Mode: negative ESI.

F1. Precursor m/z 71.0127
strong (over 40%): 41.005 [C2HO- (loss of CH2O)], 53.003 [C3HO- (loss of H2O)]
Tentatively Lactic acid, CC(O)C(=O)O (C3H6O3, [M-H-H2O]-). This ion alone may not settle the call.

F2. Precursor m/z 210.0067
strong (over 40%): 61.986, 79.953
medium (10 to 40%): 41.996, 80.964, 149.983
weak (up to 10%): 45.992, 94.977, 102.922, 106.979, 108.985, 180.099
Tentative composition C5H8NO6S-. The call may need more than this one scan. Some main peaks are unassigned, so the spectrum may be mixed.

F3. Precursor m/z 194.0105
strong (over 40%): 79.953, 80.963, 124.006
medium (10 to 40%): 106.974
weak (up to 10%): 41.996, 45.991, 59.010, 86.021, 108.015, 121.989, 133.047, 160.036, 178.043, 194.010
Reads as calcium adduct ion (CaC5H9NO3Na-).

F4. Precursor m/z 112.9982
strong (over 40%): 41.998 [CNO- (loss of C2HNO2)]
weak (up to 10%): 41.004, 68.994
Tentative composition C3HN2O3-.
Chance of each structure for C3H2N2O3 [M-H]-: Parabanic acid, O=C1NC(=O)C(=O)N1: 13%; not listed: 87%

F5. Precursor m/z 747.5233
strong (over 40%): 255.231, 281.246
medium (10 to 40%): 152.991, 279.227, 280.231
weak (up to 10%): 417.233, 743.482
Ion formula C40H76O10P-; adduct and structure open.

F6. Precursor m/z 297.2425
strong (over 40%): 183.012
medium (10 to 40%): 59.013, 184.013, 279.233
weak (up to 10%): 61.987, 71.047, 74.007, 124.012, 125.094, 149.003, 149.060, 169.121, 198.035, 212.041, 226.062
Ion formula C18H33O3-; adduct and structure open.

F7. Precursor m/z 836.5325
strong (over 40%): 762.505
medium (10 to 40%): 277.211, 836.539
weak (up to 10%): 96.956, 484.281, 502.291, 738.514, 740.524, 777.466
Tentative composition C44H80NNaO10P-. This ion alone may not settle the call.

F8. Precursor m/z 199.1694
strong (over 40%): 199.170 [precursor]
weak (up to 10%): 44.999 [CHO2- (loss of C11H22)], 179.140, 181.159 [C12H21O- (loss of H2O)]
Likely formula C12H24O2 ([M-H]-, ion C12H23O2-).
Chance of each structure for C12H24O2 [M-H]-: Dodecanoic acid, CCCCCCCCCCCC(=O)O: 48%; 3,9-dimethyldecanoic acid, CC(C)CCCCCC(C)CC(=O)O: 4%; not listed: 48%

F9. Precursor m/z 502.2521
strong (over 40%): 277.214 [C16H30NaO2-]
weak (up to 10%): 152.993 [CH7NaO5P-], 224.027, 502.255 [precursor]
Likely formula C22H44NO8P ([M+Na-2H]-, ion C22H42NNaO8P-). This ion alone may not settle the call.

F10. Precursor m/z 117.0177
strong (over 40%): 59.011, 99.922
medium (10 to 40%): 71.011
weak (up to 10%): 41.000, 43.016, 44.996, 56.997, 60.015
Ion formula C4H5O4-; adduct and structure open. Some main peaks are unassigned, so the spectrum may be mixed.

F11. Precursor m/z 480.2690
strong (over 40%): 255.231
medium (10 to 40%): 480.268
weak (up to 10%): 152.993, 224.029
Likely formula C22H44NO8P ([M-H]-, ion C22H43NO8P-).

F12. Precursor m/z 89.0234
strong (over 40%): 43.018 [C2H3O- (loss of CH2O2)]
medium (10 to 40%): 41.004 [C2HO- (loss of CH4O2)]
Ion formula C3H5O3-; adduct and structure open.

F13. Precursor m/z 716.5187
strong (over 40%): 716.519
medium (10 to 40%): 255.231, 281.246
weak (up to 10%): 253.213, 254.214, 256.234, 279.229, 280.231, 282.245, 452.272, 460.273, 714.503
Ion formula C39H75NO8P-; adduct and structure open.

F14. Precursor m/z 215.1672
strong (over 40%): 59.014 [C2H3O2- (loss of C10H20O)]
medium (10 to 40%): 41.003 [C2HO- (loss of C10H22O2)]
weak (up to 10%): 96.959, 169.161
[M-H]- of C12H24O3; a weak lead is 3-hydroxylauric acid, CCCCCCCCCC(O)CC(=O)O or something close to it.
Chance of each structure for C12H24O3 [M-H]-: 3-hydroxylauric acid, CCCCCCCCCC(O)CC(=O)O: 47%; not listed: 53%

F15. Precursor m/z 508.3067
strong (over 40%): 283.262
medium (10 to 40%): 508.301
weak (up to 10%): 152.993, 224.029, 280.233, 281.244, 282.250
Likely formula C24H48NO8P ([M-H]-, ion C24H47NO8P-).

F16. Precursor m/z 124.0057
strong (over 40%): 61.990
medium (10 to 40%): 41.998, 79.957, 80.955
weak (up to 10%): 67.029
Reads as inorganic or metal-containing ion.

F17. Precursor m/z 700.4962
strong (over 40%): 279.227, 700.506
weak (up to 10%): 253.204, 253.216 [C16H29O2-], 267.233 [C17H31O2-], 277.214, 390.208, 417.256
Likely formula C38H72NO8P ([M-H]-, ion C38H71NO8P-).

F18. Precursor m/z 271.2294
strong (over 40%): 59.014 [C2H3O2-]
medium (10 to 40%): 61.988, 89.024 [C3H5O3- (loss of C13H26)], 141.016, 141.021, 225.223 [C15H29O- (loss of CH2O2)]
weak (up to 10%): 41.999, 45.000 [CHO2-], 57.033, 71.013, 81.033, 83.049, 89.020, 96.959, 110.009, 115.076, 121.035, 125.025, 127.112, 137.062, 185.016, 253.222
Tentative composition C16H31O3-.

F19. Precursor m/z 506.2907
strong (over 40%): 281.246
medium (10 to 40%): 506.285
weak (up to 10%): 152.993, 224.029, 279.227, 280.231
Tentative composition C24H45NO8P-.

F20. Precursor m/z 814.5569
strong (over 40%): 740.523 [C41H75NO8P- (loss of C3H6O2)]
weak (up to 10%): 253.211, 255.229, 277.211, 279.229, 814.560 [precursor]
Likely formula C42H78NO8P ([M+CH3COO]-, ion C44H81NO10P-). Class: Glycerophospholipids.

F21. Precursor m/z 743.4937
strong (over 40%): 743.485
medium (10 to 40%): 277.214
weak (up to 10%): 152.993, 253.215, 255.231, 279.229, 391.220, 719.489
Ion formula C40H72O10P-; adduct and structure open.

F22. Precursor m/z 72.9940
strong (over 40%): 44.999 [CHO2- (loss of CO)]
medium (10 to 40%): 42.003
Tentatively glyoxylate, O=CC(=O)O (C2H2O3, [M-H]-).
Chance of each structure for C2H2O3 [M-H]-: glyoxylate, O=CC(=O)O: 64%; 3-hydroxyoxiran-2-one, O=C1OC1O: 5%; 2,4-dioxabicyclo[1.1.0]butan-1-ol, OC12OC1O2: 5%; dioxet-3-ol, Oc1coo1: 3%; not listed: 23%
